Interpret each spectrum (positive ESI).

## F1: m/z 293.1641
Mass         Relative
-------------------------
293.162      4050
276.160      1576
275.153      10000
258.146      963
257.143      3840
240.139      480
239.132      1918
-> Precursor loses H2O to 275.153, 2 H2O to 257.143, 3 H2O to 239.132. RT 422 s.

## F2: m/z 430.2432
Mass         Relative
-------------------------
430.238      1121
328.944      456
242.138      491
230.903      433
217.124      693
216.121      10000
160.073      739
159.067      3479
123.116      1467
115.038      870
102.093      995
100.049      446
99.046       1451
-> Best ion formula, uncertain: C21H36NO8+. A better scan would help confirm this. Much of the strong signal is not assigned to this ion. RT 205 s.

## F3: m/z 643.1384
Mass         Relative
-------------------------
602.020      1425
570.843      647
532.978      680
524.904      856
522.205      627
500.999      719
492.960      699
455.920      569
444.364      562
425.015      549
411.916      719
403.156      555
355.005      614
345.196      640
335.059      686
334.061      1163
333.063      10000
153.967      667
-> Best ion formula, uncertain: C24H28N8NaO8S2+. RT 234 s.
Peak formulas, by exact mass: 500.999 = C15H10N8NaO7S2+

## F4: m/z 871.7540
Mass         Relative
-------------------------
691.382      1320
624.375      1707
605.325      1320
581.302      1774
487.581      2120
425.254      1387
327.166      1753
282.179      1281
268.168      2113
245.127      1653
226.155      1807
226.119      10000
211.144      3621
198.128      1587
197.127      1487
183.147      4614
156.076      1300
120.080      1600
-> Fragments with one fitting formula: 156.076 C6H10N3O2+, 120.080 C8H10N+. Often a marker: 120.080 (phenylalanine immonium); isomers are possible. RT 311 s.

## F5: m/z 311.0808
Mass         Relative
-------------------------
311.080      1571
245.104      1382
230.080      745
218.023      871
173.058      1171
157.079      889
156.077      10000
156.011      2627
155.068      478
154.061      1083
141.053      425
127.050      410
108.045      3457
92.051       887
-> [M+H]+ of C12H14N4O4S, probably Sulfadimethoxine, COc1cc(NS(=O)(=O)c2ccc(N)cc2)nc(OC)n1. RT 231 s.
Peak formulas, by exact mass: 311.080 = C12H15N4O4S+ (precursor) | 245.104 = C12H13N4O2+ (H2O2S lost) | 218.023 = C6H8N3O4S+ (*S(=O)(=O)Nc1cc(OC)nc(OC)n1) | 173.058 = C9H7N3O+• | 156.077 = C6H10N3O2+ (*Nc1cc(OC)nc(OC)n1) | 156.011 = C6H6NO2S+ (*S(=O)(=O)c1ccc(N)cc1) | 154.061 = C6H8N3O2+ (*Nc1cc(OC)nc(OC)n1) | 127.050 = C5H7N2O2+ | 108.045 = C6H6NO+
Ranked candidates for C12H14N4O4S [M+H]+: Sulfadimethoxine, COc1cc(NS(=O)(=O)c2ccc(N)cc2)nc(OC)n1 78% | sulphamoprine, COc1cc(OC)nc(NS(=O)(=O)c2ccc(N)cc2)n1 9% | Sulfadoxine, COc1ncnc(NS(=O)(=O)c2ccc(N)cc2)c1OC 5% | other 8%

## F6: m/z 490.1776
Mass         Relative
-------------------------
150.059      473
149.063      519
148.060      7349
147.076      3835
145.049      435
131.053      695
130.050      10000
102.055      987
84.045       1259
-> Reads as magnesium adduct ion (MgC17H30N4O11+). RT 20 s.

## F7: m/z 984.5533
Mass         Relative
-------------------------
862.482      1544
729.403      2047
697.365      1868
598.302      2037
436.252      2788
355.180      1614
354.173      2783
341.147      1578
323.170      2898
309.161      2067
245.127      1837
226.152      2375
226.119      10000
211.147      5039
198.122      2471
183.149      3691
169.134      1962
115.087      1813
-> Fragments with one fitting formula: 169.134 C9H17N2O+. RT 302 s.

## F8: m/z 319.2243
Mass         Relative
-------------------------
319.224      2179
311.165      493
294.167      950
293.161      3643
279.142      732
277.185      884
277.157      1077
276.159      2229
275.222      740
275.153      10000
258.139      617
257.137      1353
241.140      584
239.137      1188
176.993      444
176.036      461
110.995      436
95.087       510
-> Best ion formula, uncertain: C18H32NaO3+. Another ion of the same compound would help confirm this. Much of the strong signal is not assigned to this ion. RT 419 s.

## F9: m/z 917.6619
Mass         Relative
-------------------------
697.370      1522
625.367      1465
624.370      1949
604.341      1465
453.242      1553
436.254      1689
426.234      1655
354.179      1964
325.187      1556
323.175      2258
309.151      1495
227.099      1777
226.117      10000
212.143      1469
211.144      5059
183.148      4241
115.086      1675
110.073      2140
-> Fragments with one fitting formula: 115.086 C5H11N2O+. RT 302 s.

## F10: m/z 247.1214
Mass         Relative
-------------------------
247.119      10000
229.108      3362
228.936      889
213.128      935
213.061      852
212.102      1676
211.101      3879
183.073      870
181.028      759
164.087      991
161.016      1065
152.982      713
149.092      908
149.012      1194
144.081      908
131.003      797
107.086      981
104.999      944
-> Precursor loses 2 H2O to 211.101. Fragments with one fitting formula: 144.081 C10H10N+. RT 366 s.

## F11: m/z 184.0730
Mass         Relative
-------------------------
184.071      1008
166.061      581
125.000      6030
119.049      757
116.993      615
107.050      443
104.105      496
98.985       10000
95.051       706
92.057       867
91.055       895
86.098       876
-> The ion is C5H15NO4P+. A better scan would help confirm this. RT 21 s.
Peak formulas, by exact mass: 125.000 = C2H6O4P+ (C3H9N lost) | 98.985 = H4O4P+ (C5H11N lost)

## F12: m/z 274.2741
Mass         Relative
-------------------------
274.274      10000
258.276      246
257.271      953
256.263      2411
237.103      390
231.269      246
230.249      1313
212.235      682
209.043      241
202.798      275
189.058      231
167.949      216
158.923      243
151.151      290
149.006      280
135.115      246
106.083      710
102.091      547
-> The ion is C16H36NO2+. RT 319 s.

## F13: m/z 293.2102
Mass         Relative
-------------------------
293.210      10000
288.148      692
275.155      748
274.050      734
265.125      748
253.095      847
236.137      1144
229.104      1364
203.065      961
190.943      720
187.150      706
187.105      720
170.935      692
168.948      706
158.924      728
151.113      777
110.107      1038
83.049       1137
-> Best ion formula, uncertain: C18H29O3+. A better scan would help confirm this. RT 377 s.

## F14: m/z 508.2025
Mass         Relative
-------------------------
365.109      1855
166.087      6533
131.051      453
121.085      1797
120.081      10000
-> Fragments with one fitting formula: 166.087 C9H12NO2+, 120.081 C8H10N+. Often a marker: 120.081 (phenylalanine immonium); isomers are possible. RT 30 s.

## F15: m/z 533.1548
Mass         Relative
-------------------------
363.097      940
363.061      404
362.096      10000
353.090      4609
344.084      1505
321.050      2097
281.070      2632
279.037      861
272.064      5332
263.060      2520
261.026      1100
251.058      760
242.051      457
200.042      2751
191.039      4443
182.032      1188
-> Formula candidates: C20H29N4O11S+ 0.15. Precursor loses C6H12O6 to 353.090. RT 24 s.

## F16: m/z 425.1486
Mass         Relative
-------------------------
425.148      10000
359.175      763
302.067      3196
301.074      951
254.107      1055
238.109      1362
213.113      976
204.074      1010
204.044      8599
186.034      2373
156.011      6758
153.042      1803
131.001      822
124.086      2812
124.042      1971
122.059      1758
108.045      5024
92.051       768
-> Best ion formula, uncertain: C18H25N4O6S+. RT 157 s.
Peak formulas, by exact mass: 425.148 = C18H25N4O6S+ (precursor) | 302.067 = C15H12NO6+ | 301.074 = C13H17O6S+ | 254.107 = C9H20NO5S+ | 156.011 = C6H6NO2S+ | 153.042 = C7H7NO3+• | 124.086 = C6H10N3+ | 124.042 = C3H10NO2S+ | 122.059 = C5H6N4+• | 108.045 = C6H6NO+
Ranked candidates for C18H24N4O6S [M+H]+: Cc1cc(C)nc(NS(=O)(=O)c2ccc(NC3OC(C)C(O)C(O)C3O)cc2)n1 (in silico) 15% | other 85%

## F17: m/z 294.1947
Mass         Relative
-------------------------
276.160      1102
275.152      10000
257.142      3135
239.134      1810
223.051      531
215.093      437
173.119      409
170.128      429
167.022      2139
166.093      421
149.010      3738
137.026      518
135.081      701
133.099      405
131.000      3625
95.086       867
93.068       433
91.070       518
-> Fragments with one fitting formula: 95.086 C7H11+. RT 387 s.

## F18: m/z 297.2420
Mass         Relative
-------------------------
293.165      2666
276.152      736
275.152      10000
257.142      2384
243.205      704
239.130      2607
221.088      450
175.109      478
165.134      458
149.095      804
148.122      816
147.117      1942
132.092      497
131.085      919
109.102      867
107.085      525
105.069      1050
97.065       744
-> The ion is C18H33O3+. A better scan would help confirm this. Much of the strong signal is not assigned to this ion. RT 419 s.

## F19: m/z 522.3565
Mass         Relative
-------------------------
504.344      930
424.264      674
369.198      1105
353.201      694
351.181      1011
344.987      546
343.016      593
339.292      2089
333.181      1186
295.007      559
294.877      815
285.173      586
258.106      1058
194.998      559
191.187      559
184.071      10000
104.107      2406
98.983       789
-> The ion is C26H53NO7P+. RT 403 s.

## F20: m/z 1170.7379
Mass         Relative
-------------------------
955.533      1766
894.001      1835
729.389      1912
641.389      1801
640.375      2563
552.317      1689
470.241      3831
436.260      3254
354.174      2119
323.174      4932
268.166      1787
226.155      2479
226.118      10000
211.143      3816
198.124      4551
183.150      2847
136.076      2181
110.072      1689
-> Fragments with one fitting formula: 136.076 C8H10NO+. Often a marker: 136.076 (tyrosine immonium); isomers are possible. RT 306 s.

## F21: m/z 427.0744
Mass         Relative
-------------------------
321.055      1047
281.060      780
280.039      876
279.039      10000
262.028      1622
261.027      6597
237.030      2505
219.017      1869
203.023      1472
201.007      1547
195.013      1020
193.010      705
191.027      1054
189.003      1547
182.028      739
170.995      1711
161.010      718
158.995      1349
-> No annotation. RT 38 s.

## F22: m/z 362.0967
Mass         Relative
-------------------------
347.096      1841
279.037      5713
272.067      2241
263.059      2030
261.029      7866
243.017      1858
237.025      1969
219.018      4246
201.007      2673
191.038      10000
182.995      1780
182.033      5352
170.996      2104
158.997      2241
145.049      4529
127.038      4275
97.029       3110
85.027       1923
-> Precursor loses C6H12O6 to 182.033. Fragments with one fitting formula: 97.029 C5H5O2+. RT 23 s.

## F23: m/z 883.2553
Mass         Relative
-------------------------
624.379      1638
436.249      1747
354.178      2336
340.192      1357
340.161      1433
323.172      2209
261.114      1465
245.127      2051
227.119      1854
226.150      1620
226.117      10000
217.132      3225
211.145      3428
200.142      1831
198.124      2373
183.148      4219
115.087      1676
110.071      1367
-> Fragments with one fitting formula: 115.087 C5H11N2O+, 110.071 C5H8N3+. RT 306 s.

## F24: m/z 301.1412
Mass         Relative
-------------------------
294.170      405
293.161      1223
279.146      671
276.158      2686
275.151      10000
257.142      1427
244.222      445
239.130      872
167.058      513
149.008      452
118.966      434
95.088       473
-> The ion is C16H22NaO4+. Another ion of the same compound would help confirm this. Much of the strong signal is not assigned to this ion. RT 416 s.

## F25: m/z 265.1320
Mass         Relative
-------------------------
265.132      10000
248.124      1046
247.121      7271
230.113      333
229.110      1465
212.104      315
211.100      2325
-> Best ion formula, uncertain: C17H17N2O+. A better scan would help confirm this. RT 368 s.

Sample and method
Organism or sample type: Homo sapiens
MS platform: maXis
Material: breast milk
Clinical group: healthy
Extract: methanol-water (4:1)
Method: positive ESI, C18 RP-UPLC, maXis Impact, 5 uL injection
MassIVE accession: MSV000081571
